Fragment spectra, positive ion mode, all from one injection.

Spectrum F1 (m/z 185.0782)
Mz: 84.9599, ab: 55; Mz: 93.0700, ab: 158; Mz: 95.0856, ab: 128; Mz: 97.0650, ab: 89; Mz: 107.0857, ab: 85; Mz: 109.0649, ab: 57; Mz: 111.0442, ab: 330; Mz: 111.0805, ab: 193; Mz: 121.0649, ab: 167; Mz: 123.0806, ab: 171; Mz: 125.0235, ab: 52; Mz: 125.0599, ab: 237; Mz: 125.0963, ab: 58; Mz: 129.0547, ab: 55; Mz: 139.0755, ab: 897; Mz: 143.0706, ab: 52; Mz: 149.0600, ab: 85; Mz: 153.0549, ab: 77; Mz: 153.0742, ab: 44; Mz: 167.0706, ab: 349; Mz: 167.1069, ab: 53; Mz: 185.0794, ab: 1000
Ion formula probably C7H14NaO4+. Another ion of the same compound would help confirm this. Observed at 3.7 min.

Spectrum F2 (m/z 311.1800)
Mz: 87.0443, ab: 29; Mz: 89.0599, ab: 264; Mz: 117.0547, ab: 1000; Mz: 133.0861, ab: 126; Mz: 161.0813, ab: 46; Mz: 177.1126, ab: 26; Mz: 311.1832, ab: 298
Small ions: 133.0861 C6H13O3+, 117.0547 C5H9O3+, 89.0599 C4H9O2+. Possible markers: 89.0599 (polyethylene glycol unit). No formula scored well. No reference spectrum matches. Observed at 3.7 min.

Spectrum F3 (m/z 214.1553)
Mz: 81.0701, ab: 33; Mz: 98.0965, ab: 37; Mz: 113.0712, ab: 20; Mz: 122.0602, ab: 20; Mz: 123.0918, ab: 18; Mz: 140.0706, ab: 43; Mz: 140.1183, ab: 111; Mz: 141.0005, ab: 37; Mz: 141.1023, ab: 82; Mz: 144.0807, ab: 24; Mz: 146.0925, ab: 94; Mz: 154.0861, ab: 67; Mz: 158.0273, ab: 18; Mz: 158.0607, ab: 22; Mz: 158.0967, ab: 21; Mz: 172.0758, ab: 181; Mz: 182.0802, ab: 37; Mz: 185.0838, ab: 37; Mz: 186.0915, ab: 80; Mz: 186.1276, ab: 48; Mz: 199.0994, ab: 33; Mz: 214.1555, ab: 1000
Ion formula probably C10H20N3O2+. Observed at 3.8 min.

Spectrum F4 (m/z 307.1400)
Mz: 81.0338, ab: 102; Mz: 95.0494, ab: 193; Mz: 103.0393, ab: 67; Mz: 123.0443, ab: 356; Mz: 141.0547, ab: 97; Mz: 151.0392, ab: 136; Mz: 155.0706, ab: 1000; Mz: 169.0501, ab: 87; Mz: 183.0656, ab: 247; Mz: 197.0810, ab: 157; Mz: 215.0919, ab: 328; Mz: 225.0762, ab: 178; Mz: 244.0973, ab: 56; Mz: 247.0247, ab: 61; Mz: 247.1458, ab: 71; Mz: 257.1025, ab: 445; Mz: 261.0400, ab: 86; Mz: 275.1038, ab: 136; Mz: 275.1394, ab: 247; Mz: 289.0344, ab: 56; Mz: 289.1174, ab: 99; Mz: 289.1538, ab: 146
Small ions: 155.0706 C8H11O3+, 141.0547 C7H9O3+, 123.0443 C7H7O2+, 103.0393 C4H7O3+, 95.0494 C6H7O+, 81.0338 C5H5O+. No formula scored well. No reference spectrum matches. Observed at 3.8 min.

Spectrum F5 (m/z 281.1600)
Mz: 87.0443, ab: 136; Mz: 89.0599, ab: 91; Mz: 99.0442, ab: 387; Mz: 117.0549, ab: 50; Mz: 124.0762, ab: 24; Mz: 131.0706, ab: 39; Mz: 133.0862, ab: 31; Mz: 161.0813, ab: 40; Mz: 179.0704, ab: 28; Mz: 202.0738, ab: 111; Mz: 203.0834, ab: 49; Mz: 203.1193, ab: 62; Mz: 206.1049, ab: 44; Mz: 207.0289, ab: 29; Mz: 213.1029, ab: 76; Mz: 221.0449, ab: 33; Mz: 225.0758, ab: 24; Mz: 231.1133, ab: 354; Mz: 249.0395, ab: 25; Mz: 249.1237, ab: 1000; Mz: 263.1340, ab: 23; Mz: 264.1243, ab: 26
Ion formula C12H25O7+; adduct and structure open. A better scan would help confirm this. Some main peaks are unassigned, so the spectrum may be mixed. Observed at 3.8 min.

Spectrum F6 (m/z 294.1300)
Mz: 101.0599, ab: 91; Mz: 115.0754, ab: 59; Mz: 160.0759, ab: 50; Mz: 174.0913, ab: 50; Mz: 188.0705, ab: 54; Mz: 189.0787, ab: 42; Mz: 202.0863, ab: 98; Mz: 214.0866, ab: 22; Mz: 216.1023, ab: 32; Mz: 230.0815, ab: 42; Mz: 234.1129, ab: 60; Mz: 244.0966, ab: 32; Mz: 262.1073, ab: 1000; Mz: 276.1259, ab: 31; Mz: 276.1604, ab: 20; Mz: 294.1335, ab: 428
Small ions: 115.0754 C6H11O2+, 101.0599 C5H9O2+. No formula scored well. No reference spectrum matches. Observed at 3.9 min.

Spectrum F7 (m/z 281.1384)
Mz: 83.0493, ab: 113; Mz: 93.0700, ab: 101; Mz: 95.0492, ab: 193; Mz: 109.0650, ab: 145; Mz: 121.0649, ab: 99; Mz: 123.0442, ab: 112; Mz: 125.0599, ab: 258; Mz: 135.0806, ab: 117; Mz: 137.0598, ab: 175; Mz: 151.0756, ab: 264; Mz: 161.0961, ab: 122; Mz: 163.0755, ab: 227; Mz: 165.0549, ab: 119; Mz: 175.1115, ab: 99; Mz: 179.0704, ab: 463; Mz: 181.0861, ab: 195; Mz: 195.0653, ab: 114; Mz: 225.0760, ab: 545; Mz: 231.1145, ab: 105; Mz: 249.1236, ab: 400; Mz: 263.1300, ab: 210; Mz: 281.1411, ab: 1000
Precursor loses C4H8 to 225.0760, C6H10O4 to 135.0806. Small ions: 135.0806 C9H11O+, 125.0599 C7H9O2+, 123.0442 C7H7O2+, 121.0649 C8H9O+, 109.0650 C7H9O+, 95.0492 C6H7O+, 93.0700 C7H9+, 83.0493 C5H7O+. No formula scored well. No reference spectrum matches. Observed at 3.9 min.

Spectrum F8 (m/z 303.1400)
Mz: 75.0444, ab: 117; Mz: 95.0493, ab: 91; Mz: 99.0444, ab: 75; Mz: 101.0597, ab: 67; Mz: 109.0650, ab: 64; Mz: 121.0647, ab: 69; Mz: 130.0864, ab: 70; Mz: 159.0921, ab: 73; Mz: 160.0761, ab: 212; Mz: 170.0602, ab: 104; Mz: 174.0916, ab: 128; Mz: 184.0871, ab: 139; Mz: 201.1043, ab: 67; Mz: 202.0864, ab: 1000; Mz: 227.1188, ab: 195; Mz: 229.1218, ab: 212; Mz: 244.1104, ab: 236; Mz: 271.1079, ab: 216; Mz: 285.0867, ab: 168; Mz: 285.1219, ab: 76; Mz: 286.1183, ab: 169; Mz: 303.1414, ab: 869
Small ions: 121.0647 C8H9O+, 109.0650 C7H9O+, 101.0597 C5H9O2+, 99.0444 C5H7O2+, 95.0493 C6H7O+, 75.0444 C3H7O2+. No formula scored well. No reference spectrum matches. Observed at 3.9 min.

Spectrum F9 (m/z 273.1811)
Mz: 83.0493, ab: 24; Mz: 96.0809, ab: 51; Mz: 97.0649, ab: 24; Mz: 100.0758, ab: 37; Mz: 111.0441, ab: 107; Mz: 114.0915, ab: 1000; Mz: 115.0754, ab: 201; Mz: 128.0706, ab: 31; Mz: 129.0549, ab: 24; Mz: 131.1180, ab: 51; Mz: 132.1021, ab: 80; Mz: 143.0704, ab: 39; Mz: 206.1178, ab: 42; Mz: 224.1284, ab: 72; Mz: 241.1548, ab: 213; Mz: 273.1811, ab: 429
Likely formula C13H24N2O4 ([M+H]+, ion C13H25N2O4+). Class: Fatty Acyls. Confidence 0.99. Observed at 3.9 min.
Annotated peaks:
  96.0809: C6H10N+
  111.0441: C6H7O2+
  114.0915: C6H12NO+
  115.0754: C6H11O2+
  131.1180: C6H15N2O+
  132.1021: C6H14NO2+
  206.1178: C12H16NO2+
  224.1284: C12H18NO3+
  241.1548: C12H21N2O3+
  273.1811: C13H25N2O4+ precursor
Chance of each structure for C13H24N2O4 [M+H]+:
  NC(=O)CCCCCNC(=O)CCCCCC(=O)O (in silico) (0.07)
  COC(=O)CCCCC(=O)NCCCCCC(N)=O (in silico) (0.05)
  none of these (0.88)

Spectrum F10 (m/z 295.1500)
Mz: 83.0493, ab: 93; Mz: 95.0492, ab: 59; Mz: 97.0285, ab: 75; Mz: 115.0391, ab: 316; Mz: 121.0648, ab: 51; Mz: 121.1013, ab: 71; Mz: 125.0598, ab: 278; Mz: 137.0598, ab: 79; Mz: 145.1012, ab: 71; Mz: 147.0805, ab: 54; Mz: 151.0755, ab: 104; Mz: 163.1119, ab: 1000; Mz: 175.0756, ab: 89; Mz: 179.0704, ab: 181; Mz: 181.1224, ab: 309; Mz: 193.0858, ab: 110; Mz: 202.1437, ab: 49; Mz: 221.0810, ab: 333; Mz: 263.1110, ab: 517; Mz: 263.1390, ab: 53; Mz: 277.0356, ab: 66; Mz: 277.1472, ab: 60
Ion formula probably C11H23N2O7+. Another ion of the same compound would help confirm this. Some main peaks are unassigned, so the spectrum may be mixed. Observed at 3.9 min.

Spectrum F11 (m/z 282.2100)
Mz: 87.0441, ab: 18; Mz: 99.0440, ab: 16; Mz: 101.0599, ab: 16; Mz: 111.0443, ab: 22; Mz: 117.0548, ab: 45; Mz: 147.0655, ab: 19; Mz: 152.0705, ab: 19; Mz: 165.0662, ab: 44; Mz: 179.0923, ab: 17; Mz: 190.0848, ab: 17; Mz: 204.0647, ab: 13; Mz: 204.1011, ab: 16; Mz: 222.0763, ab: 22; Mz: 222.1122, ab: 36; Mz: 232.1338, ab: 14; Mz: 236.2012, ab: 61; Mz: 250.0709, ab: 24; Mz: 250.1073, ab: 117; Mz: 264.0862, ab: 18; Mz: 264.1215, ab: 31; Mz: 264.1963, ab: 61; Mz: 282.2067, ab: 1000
No formula scored well. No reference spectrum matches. Observed at 3.9 min.

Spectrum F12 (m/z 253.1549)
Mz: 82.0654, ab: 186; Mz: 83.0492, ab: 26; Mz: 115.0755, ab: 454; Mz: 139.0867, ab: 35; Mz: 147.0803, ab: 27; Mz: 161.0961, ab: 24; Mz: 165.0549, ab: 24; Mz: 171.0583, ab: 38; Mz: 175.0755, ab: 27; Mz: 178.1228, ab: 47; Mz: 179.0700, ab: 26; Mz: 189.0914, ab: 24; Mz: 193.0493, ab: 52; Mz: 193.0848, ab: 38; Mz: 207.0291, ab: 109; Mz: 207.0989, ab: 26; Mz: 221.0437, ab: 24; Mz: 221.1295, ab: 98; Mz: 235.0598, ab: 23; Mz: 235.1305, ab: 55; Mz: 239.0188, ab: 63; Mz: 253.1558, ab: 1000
Ion formula probably C13H21N2O3+. Another ion of the same compound would help confirm this. Confidence 0.78. Observed at 3.9 min.
Annotated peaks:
  82.0654: C5H8N+
  83.0492: C5H7O+
  115.0755: C6H11O2+
  139.0867: C7H11N2O+
  147.0803: C10H11O+
  161.0961: C11H13O+
  165.0549: C9H9O3+
  175.0755: C11H11O2+
  178.1228: C11H16NO+
  179.0700: C10H11O3+
  189.0914: C12H13O2+
  221.1295: C12H17N2O2+
  253.1558: C13H21N2O3+ precursor

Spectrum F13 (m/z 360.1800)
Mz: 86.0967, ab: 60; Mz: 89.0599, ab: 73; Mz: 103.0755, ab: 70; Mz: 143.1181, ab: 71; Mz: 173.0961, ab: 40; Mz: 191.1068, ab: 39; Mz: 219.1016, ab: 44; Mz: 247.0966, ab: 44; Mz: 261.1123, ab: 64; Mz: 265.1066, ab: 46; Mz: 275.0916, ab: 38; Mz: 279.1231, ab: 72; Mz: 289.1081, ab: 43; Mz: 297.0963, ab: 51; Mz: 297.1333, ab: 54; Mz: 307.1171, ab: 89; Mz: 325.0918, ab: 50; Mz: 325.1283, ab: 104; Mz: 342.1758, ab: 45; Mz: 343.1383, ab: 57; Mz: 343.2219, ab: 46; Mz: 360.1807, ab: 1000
Reads as metal adduct ion. Confidence 0.53. Observed at 4.0 min.

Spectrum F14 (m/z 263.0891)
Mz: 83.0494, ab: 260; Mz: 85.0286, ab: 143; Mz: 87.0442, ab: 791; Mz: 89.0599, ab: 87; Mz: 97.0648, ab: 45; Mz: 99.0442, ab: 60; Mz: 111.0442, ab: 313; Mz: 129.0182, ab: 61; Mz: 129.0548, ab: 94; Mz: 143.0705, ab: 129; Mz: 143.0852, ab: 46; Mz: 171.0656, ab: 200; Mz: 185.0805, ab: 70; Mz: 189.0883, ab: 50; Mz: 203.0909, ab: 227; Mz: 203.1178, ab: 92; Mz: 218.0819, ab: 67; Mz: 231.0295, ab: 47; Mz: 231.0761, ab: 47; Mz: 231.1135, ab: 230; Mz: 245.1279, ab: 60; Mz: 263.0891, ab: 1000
Ion formula probably C12H16NaO5+. Confidence 0.59. Observed at 4.0 min.
Annotated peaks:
  83.0494: C5H7O+
  85.0286: C4H5O2+
  87.0442: C4H7O2+
  89.0599: C4H9O2+
  97.0648: C6H9O+
  99.0442: C5H7O2+
  111.0442: C6H7O2+
  129.0182: C5H5O4+
  129.0548: C6H9O3+
  143.0705: C7H11O3+
  143.0852: C11H11+
  171.0656: C8H11O4+
  185.0805: C9H13O4+
  189.0883: C10H14NaO2+
  203.0909: C9H15O5+
  263.0891: C12H16NaO5+ precursor

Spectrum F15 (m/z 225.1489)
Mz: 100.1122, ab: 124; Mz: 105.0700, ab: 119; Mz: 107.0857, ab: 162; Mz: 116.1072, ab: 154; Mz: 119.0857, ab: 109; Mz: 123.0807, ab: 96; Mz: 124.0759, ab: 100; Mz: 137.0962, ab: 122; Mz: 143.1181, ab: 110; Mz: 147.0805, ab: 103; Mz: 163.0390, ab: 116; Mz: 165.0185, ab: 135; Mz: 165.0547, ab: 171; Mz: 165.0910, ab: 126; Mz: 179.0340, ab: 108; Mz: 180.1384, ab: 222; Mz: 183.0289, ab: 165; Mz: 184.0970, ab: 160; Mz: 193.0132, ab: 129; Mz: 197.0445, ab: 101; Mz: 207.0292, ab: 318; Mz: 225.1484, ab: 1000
Ion formula probably C13H21O3+. Observed at 4.0 min.

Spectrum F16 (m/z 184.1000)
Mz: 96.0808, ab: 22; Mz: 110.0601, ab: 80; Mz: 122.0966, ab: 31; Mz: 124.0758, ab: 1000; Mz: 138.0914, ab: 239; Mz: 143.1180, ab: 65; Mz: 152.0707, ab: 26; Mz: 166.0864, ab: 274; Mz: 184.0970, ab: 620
No formula scored well. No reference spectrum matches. Observed at 4.0 min.

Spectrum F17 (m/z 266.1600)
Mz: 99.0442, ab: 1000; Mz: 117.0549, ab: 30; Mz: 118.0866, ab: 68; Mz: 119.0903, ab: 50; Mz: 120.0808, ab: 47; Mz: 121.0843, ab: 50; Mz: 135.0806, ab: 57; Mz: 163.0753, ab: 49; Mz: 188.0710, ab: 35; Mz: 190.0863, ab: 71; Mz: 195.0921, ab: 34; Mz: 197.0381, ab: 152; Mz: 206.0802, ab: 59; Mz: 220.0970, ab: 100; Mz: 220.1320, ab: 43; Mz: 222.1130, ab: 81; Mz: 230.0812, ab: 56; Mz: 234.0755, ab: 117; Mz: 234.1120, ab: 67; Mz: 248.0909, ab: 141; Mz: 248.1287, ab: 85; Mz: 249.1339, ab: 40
Ion formula probably C11H24NO6+. Confidence 0.54. Observed at 4.0 min.
Annotated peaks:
  99.0442: C5H7O2+
  118.0866: C5H12NO2+
  120.0808: C8H10N+
  135.0806: C9H11O+
  163.0753: C10H11O2+
Chance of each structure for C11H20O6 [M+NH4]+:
  2-[2-[2-(2-hydroxyethoxy)ethoxy]ethoxy]ethyl prop-2-enoate, C=CC(=O)OCCOCCOCCOCCO (0.15)
  none of these (0.85)

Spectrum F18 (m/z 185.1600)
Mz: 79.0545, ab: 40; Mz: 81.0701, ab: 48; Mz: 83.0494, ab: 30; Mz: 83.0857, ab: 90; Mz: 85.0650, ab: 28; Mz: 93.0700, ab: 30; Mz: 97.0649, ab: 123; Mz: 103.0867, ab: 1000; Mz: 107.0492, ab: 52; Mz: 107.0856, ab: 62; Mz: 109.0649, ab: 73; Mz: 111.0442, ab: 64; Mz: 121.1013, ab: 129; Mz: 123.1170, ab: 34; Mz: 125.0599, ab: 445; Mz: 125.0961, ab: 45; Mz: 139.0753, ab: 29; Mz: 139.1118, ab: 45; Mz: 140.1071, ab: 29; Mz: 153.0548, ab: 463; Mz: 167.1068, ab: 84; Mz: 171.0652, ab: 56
No formula scored well. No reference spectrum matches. Observed at 4.0 min.

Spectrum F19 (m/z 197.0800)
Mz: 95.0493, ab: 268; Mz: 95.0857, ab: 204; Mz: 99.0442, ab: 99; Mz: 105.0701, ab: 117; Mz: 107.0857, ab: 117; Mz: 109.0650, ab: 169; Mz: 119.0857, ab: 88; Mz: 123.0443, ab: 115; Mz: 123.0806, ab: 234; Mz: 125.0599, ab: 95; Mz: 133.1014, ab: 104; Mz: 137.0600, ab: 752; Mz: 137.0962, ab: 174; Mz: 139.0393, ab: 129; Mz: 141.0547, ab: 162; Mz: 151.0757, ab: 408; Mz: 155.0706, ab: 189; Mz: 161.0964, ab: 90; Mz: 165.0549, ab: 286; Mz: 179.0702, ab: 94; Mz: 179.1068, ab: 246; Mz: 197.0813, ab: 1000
Likely formula C10H12O4 ([M+H]+, ion C10H13O4+). Confidence 0.71. Observed at 4.1 min.
Annotated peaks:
  95.0493: C6H7O+
  95.0857: C7H11+
  99.0442: C5H7O2+
  105.0701: C8H9+
  107.0857: C8H11+
  109.0650: C7H9O+
  119.0857: C9H11+
  123.0443: C7H7O2+
  123.0806: C8H11O+
  125.0599: C7H9O2+
  137.0600: C8H9O2+
  139.0393: C7H7O3+
  141.0547: C7H9O3+
  151.0757: C9H11O2+
  155.0706: C8H11O3+
  165.0549: C9H9O3+
  179.0702: C10H11O3+
  197.0813: C10H13O4+ precursor

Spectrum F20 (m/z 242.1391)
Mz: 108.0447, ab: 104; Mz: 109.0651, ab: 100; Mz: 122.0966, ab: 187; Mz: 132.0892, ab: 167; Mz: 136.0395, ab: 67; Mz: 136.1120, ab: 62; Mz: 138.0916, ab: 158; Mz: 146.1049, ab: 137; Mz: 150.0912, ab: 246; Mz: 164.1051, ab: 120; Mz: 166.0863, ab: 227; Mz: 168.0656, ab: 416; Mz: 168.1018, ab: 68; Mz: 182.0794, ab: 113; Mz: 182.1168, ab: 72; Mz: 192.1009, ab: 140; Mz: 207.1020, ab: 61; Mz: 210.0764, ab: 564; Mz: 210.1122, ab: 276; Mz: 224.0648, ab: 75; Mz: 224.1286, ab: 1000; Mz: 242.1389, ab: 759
Likely formula C12H19NO4 ([M+H]+, ion C12H20NO4+). Confidence 0.87. Observed at 4.1 min.
Annotated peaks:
  108.0447: C6H6NO+
  109.0651: C7H9O+
  122.0966: C8H12N+
  136.1120: C9H14N+
  138.0916: C8H12NO+
  150.0912: C9H12NO+
  166.0863: C9H12NO2+
  168.0656: C8H10NO3+
  168.1018: C9H14NO2+
  207.1020: C12H15O3+
  210.1122: C11H16NO3+
  224.1286: C12H18NO3+
  242.1389: C12H20NO4+ precursor

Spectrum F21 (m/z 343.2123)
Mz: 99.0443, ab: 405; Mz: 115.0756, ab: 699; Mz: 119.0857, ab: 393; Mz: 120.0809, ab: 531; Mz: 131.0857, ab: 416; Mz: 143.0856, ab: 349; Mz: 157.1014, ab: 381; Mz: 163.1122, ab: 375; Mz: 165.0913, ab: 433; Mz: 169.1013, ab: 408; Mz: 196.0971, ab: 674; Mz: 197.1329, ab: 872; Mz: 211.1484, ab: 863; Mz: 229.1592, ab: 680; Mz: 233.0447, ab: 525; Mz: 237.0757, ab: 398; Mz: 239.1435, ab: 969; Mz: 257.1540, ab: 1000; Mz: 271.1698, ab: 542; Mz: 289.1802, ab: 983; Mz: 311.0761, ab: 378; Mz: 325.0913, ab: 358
Precursor loses 3 H2O to 289.1802. Small ions: 163.1122 C11H15O+, 143.0856 C11H11+, 120.0809 C8H10N+, 119.0857 C9H11+, 115.0756 C6H11O2+, 99.0443 C5H7O2+. Possible markers: 120.0809 (phenylalanine immonium). Tentative formulas, best first: C18H31O6+, score 0.35. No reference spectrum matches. Observed at 4.1 min.

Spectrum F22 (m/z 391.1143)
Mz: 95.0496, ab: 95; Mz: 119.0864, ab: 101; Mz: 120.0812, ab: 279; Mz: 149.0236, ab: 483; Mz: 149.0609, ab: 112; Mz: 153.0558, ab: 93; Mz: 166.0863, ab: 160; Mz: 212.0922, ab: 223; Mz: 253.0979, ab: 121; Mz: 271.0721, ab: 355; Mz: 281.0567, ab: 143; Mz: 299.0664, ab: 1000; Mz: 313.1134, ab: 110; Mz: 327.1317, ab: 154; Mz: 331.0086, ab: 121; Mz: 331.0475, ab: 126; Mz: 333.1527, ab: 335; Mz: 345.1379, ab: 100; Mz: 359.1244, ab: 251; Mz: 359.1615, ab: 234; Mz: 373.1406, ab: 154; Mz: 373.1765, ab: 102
Likely formula C18H18N2O8 ([M+H]+, ion C18H19N2O8+). A better scan would help confirm this. Confidence 0.87. Observed at 4.1 min.
Annotated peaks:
  95.0496: C6H7O+
  119.0864: C9H11+
  120.0812: C8H10N+
  149.0236: C8H5O3+
  149.0609: C9H9O2+
  153.0558: C8H9O3+
  166.0863: C9H12NO2+
  212.0922: C10H14NO4+
  253.0979: C15H13N2O2+
  271.0721: C14H11N2O4+
  281.0567: C15H9N2O4+
  299.0664: C15H11N2O5+

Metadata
Source given for the study: environmental samples
MS platform: Q Exactive
Material: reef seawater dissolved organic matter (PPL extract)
Extract: solid-phase extraction (PPL)
Setting: coral reef, Moorea
Project: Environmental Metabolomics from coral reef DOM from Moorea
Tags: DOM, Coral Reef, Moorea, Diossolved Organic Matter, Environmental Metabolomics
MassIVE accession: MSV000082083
